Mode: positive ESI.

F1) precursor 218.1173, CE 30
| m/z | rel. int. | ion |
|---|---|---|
| 58.0651 | 27 | C3H8N+ loss of C10H8O2 |
| 85.0285 | 20 | C4H5O2+ loss of C9H11N |
| 93.0697 | 19 | C7H9+ loss of C6H7NO2 |
| 121.0647 | 278 | C8H9O+ loss of C5H7NO |
| 148.0393 | 47 | C8H6NO2+ loss of C5H10 |
| 148.0755 | 16 | C9H10NO+ loss of C4H6O |
| 154.0652 | 16 | C11H8N+ loss of C2H8O2 |
| 157.0886 | 24 |  |
| 158.0723 | 16 |  |
| 160.0756 | 107 | C10H10NO+ loss of C3H6O |
| 169.0884 | 47 | C12H11N+• |
| 170.0600 | 17 | C11H8NO+ loss of C2H8O |
| 172.0757 | 103 | C11H10NO+ loss of C2H6O |
| 173.0834 | 25 |  |
| 174.0913 | 117 | C11H12NO+ loss of C2H4O |
| 175.0993 | 120 | C11H13NO+• |
| 176.0705 | 107 | C10H10NO2+ loss of C3H6 |
| 176.1070 | 71 | C11H14NO+ loss of C2H2O |
| 185.0834 | 94 | C12H11NO+• |
| 187.0990 | 30 | C12H13NO+• |
| 188.1069 | 52 | C12H14NO+ loss of CH2O |
| 190.0860 | 17 | C11H12NO2+ loss of C2H4 |
| 198.0914 | 22 |  |
| 200.0705 | 51 |  |
| 200.1069 | 277 | C13H14NO+ loss of H2O |
| 200.1277 | 22 |  |
| 201.0215 | 135 |  |
| 218.1172 | 999 | C13H16NO2+ precursor |
Assignment: Likely formula C13H15NO2 ([M+H]+, ion C13H16NO2+).

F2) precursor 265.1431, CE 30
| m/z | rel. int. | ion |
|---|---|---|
| 67.0544 | 62 | C5H7+ loss of C10H14O4 |
| 79.0544 | 104 | C6H7+ loss of C9H14O4 |
| 81.0700 | 837 | C6H9+ loss of C9H12O4 |
| 84.0445 | 394 |  |
| 85.0284 | 164 | C4H5O2+ loss of C11H16O2 |
| 91.0543 | 228 | C7H7+ loss of C8H14O4 |
| 93.0699 | 175 | C7H9+ loss of C8H12O4 |
| 95.0492 | 69 | C6H7O+ loss of C9H14O3 |
| 95.0855 | 342 | C7H11+ loss of C8H10O4 |
| 105.0699 | 203 | C8H9+ loss of C7H12O4 |
| 107.0491 | 99 | C7H7O+ loss of C8H14O3 |
| 107.0854 | 262 | C8H11+ loss of C7H10O4 |
| 109.0647 | 107 | C7H9O+ loss of C8H12O3 |
| 109.1012 | 92 | C8H13+ loss of C7H8O4 |
| 113.0233 | 81 | C5H5O3+ loss of C10H16O |
| 119.0854 | 76 | C9H11+ loss of C6H10O4 |
| 123.0804 | 980 | C8H11O+ loss of C7H10O3 |
| 129.0657 | 137 |  |
| 130.0498 | 981 |  |
| 133.1012 | 69 | C10H13+ loss of C5H8O4 |
| 135.0804 | 110 | C9H11O+ loss of C6H10O3 |
| 136.0756 | 178 |  |
| 137.0598 | 183 | C8H9O2+ loss of C7H12O2 |
| 147.0761 | 126 |  |
| 151.1120 | 73 | C10H15O+ loss of C5H6O3 |
| 165.0547 | 265 | C9H9O3+ loss of C6H12O |
| 179.1068 | 107 | C11H15O2+ loss of C4H6O2 |
| 203.1067 | 145 | C13H15O2+ loss of C2H6O2 |
| 223.0966 | 153 | C12H15O4+ loss of C3H6 |
| 226.8394 | 70 |  |
| 226.8487 | 175 |  |
| 226.8559 | 119 |  |
| 229.1220 | 131 | C15H17O2+ loss of 2 H2O |
| 247.1329 | 434 | C15H19O3+ loss of H2O |
| 248.0920 | 88 |  |
| 265.1436 | 999 | C15H21O4+ precursor |
Assignment: Composition C15H21O4+; not identified further.

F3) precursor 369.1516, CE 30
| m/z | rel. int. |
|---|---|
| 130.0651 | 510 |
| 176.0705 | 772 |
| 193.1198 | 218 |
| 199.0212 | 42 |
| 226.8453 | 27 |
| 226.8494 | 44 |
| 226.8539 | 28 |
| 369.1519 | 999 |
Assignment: Composition C16H26NaO8+; not identified further. This ion alone may not settle the call. Much of the strong signal is not assigned to this ion.

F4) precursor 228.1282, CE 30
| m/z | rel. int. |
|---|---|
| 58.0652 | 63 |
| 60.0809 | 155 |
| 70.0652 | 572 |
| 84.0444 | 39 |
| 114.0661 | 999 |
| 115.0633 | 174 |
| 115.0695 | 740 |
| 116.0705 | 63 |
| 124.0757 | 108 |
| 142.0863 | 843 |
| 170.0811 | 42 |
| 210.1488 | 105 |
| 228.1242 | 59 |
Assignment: Tentative composition C8H15N6O2+. What was isolated is the M+1 isotope of that ion.

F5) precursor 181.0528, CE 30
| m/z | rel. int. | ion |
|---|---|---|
| 61.0107 | 33 |  |
| 61.0285 | 58 | C2H5O2+ loss of C4H8O2S |
| 65.0056 | 78 | CH5OS+ loss of C5H8O3 |
| 69.0335 | 999 | C4H5O+ loss of C2H8O3S |
| 71.0492 | 58 | C4H7O+ loss of C2H6O3S |
| 75.0264 | 87 | C3H7S+ loss of C3H6O4 |
| 81.0336 | 62 | C5H5O+ loss of CH8O3S |
| 87.0264 | 72 | C4H7S+ loss of C2H6O4 |
| 99.0441 | 83 | C5H7O2+ loss of CH6O2S |
| 103.0212 | 39 |  |
| 115.0212 | 54 | C5H7OS+ loss of CH6O3 |
| 117.0368 | 37 |  |
| 124.0506 | 307 |  |
| 133.0318 | 228 | C5H9O2S+ loss of CH4O2 |
| 135.0553 | 41 |  |
| 138.0662 | 129 |  |
| 142.0612 | 107 |  |
| 145.0319 | 49 | C6H9O2S+ loss of 2 H2O |
| 163.0423 | 394 | C6H11O3S+ loss of H2O |
| 168.0404 | 32 |  |
| 181.0529 | 403 | C6H13O4S+ precursor |
Assignment: Likely formula C6H12O4S ([M+H]+, ion C6H13O4S+).
Structure candidates for C6H12O4S [M+H]+, most likely first: C[S+]([O-])C=CC(O)C(O)CO (in silico) (7%); 5-(hydroxymethyl)-3-methylsulfanyloxolane-2,4-diol, CSC1C(O)OC(CO)C1O (4%); 2-(hydroxymethyl)-4-methylsulfanyloxolane-3,4-diol, CSC1(O)COC(CO)C1O (3%); not listed (86%)

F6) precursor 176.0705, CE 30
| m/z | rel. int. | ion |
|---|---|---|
| 60.0809 | 16 |  |
| 71.0492 | 22 | C4H7O+ loss of C6H3NO |
| 72.0809 | 16 |  |
| 82.0287 | 10 |  |
| 86.0602 | 14 |  |
| 87.0441 | 21 | C4H7O2+ loss of C6H3N |
| 98.0965 | 100 |  |
| 99.0440 | 23 | C5H7O2+ loss of C5H3N |
| 103.0542 | 21 | C8H7+ loss of C2H3NO2 |
| 112.0757 | 8 |  |
| 120.0809 | 9 |  |
| 130.0650 | 55 | C9H8N+ loss of CH2O2 |
| 131.0493 | 15 | C9H7O+ loss of CH3NO |
| 133.0521 | 21 |  |
| 134.0600 | 15 | C8H8NO+ loss of C2H2O |
| 140.1070 | 20 |  |
| 148.0393 | 251 | C8H6NO2+ loss of C2H4 |
| 148.0756 | 95 | C9H10NO+ loss of CO |
| 158.0600 | 59 | C10H8NO+ loss of H2O |
| 158.1177 | 20 |  |
| 161.0471 | 16 |  |
| 176.0706 | 999 | C10H10NO2+ precursor |
Assignment: Likely formula C10H9NO2 ([M+H]+, ion C10H10NO2+).

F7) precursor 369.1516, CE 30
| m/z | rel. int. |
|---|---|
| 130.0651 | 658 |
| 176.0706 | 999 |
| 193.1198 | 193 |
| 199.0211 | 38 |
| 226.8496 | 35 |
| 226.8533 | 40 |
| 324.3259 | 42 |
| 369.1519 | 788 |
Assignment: Composition C16H26NaO8+; not identified further. This ion alone may not settle the call. Much of the strong signal is not assigned to this ion.

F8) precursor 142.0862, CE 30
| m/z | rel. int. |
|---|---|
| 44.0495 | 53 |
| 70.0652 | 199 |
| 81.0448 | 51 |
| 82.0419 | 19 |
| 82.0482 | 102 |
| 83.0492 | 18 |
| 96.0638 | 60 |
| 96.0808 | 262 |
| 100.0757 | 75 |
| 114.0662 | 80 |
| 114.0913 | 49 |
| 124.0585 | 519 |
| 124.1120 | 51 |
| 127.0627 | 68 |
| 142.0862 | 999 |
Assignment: Likely formula C7H11NO2 ([M+H]+, ion C7H12NO2+).

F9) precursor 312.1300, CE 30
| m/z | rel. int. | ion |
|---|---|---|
| 180.0879 | 999 | C7H10N5O+ loss of C5H8O4 |
| 312.1303 | 60 | C12H18N5O5+ precursor |
Assignment: Likely formula C12H17N5O5 ([M+H]+, ion C12H18N5O5+).
Structure candidates for C12H17N5O5 [M+H]+, most likely first: N2,N2-Dimethylguanosine, CN(C)c1nc2c(ncn2C2OC(CO)C(O)C2O)c(=O)[nH]1 (16%); not listed (84%)

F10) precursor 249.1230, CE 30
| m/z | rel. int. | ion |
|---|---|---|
| 58.0652 | 109 | C3H8N+ loss of C10H9NO3 |
| 60.0809 | 20 |  |
| 86.0601 | 47 | C4H8NO+ loss of C9H9NO2 |
| 136.0481 | 162 |  |
| 144.0808 | 21 | C10H10N+ loss of C3H7NO3 |
| 160.0756 | 78 | C10H10NO+ loss of C3H7NO2 |
| 161.0789 | 24 |  |
| 162.0549 | 90 | C9H8NO2+ loss of C4H9NO |
| 174.0548 | 43 | C10H8NO2+ loss of C3H9NO |
| 174.1488 | 360 |  |
| 176.0706 | 21 | C10H10NO2+ loss of C3H7NO |
| 178.0498 | 151 | C9H8NO3+ loss of C4H9N |
| 188.0705 | 496 | C11H10NO2+ loss of C2H7NO |
| 190.0862 | 89 | C11H12NO2+ loss of C2H5NO |
| 203.0896 | 46 |  |
| 206.0810 | 139 | C11H12NO3+ loss of C2H5N |
| 207.0650 | 29 |  |
| 207.1012 | 19 |  |
| 226.8441 | 16 |  |
| 231.1126 | 38 | C13H15N2O2+ loss of H2O |
| 249.1232 | 999 | C13H17N2O3+ precursor |
Assignment: Tentative composition C13H17N2O3+.
Structure candidates for C13H16N2O3 [M+H]+, most likely first: Indorenate, COC(=O)C(CN)c1c[nH]c2ccc(OC)cc12 (20%); not listed (80%)

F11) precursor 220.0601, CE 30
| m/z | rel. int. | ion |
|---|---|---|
| 90.0551 | 51 |  |
| 118.0651 | 51 | C8H8N+ loss of C3H2O4 |
| 130.0500 | 29 |  |
| 146.0600 | 109 | C9H8NO+ loss of C2H2O3 |
| 174.0549 | 211 | C10H8NO2+ loss of CH2O2 |
| 192.0655 | 845 | C10H10NO3+ loss of CO |
| 202.1066 | 28 |  |
| 220.0604 | 999 | C11H10NO4+ precursor |
Assignment: Tentatively 4-hydroxy-8-methoxyquinoline-2-carboxylic acid, COc1cccc2c(O)cc(C(=O)O)nc12 (C11H9NO4, [M+H]+). Likely class: Quinolines and derivatives.
Structure candidates for C11H9NO4 [M+H]+, most likely first: 4-hydroxy-8-methoxyquinoline-2-carboxylic acid, COc1cccc2c(O)cc(C(=O)O)nc12 (56%); not listed (44%)

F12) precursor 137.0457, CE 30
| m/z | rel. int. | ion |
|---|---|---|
| 81.0699 | 6 |  |
| 94.0401 | 13 | C4H4N3+ loss of HNCO |
| 95.0604 | 19 |  |
| 110.0349 | 18 | C4H4N3O+ loss of HCN |
| 119.0352 | 17 | C5H3N4+ loss of H2O |
| 137.0458 | 999 | C5H5N4O+ precursor |
Assignment: Likely formula C5H4N4O ([M+H]+, ion C5H5N4O+).
Structure candidates for C5H4N4O [M+H]+, most likely first: Allopurinol, Oc1ncnc2n[nH]cc12 (30%); Hypoxanthine, Oc1ncnc2nc[nH]c12 (7%); 7-hydroxypurine, On1cnc2ncncc21 (3%); not listed (60%)

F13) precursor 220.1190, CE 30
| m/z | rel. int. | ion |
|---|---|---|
| 58.0651 | 38 | C3H8N+ loss of C7H6N4O |
| 59.0685 | 17 |  |
| 136.0615 | 18 | C5H6N5+ loss of C5H8O |
| 148.0393 | 28 |  |
| 148.0616 | 207 | C6H6N5+ loss of C4H8O |
| 149.0425 | 44 |  |
| 149.0787 | 13 |  |
| 159.0635 | 9 |  |
| 160.0616 | 56 | C7H6N5+ loss of C3H8O |
| 176.0705 | 36 |  |
| 177.0739 | 155 |  |
| 185.0820 | 7 |  |
| 191.0893 | 6 |  |
| 202.1085 | 55 | C10H12N5+ loss of H2O |
| 220.1180 | 999 | C10H14N5O+ precursor |
Assignment: Likely formula C10H13N5O ([M+H]+, ion C10H14N5O+). Likely class: Imidazopyrimidines.
Structure candidates for C10H13N5O [M+H]+, most likely first: Zeatin, CC(=CCNc1nc[nH]c2ncnc1-2)CO (39%); not listed (61%)

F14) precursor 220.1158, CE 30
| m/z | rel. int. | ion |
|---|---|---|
| 58.0652 | 108 | C3H8N+ loss of C5H7N4NaO |
| 59.0686 | 29 |  |
| 90.0551 | 11 |  |
| 146.0604 | 11 |  |
| 148.0392 | 66 |  |
| 148.0759 | 11 |  |
| 149.0427 | 109 | C4H6N4NaO+ loss of C4H9N |
| 149.0793 | 23 | C5H10N4Na+ loss of C3H5NO |
| 163.0951 | 14 |  |
| 174.0553 | 15 |  |
| 176.0707 | 85 |  |
| 177.0741 | 353 | C6H10N4NaO+ loss of C2H5N |
| 191.0898 | 11 |  |
| 192.0657 | 62 |  |
| 220.1163 | 999 | C8H15N5NaO+ precursor |
Assignment: Tentative composition C8H15N5NaO+.

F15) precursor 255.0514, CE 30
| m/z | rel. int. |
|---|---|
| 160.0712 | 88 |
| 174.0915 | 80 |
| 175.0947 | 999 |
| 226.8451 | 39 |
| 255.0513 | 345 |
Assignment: Tentative composition C11H12NO4S+. What was isolated is the M+1 isotope of that ion.

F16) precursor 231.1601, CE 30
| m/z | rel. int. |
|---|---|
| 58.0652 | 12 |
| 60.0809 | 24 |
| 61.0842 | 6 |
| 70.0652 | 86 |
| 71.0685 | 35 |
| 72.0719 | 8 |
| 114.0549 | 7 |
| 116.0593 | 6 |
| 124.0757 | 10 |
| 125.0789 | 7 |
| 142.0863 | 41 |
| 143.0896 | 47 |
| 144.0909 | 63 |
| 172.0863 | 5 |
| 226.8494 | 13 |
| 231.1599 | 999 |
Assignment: Fragments with one fitting formula: 70.0652 C4H8N+, 58.0652 C3H8N+. Possible markers: 70.0652 (proline immonium).
